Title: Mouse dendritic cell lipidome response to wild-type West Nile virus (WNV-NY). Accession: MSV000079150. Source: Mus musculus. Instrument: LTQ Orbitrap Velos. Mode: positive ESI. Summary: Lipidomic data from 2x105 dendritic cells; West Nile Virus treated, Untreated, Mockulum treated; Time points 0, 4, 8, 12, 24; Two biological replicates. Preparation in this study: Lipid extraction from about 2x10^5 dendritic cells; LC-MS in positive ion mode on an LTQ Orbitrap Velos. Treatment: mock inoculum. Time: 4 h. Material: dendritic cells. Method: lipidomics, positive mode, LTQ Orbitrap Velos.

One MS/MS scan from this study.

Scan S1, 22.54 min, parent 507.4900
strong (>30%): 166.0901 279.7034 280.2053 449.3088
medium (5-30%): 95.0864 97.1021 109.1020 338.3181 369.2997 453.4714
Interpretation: Small ions: 109.1020 C8H13+, 97.1021 C7H13+, 95.0864 C7H11+.
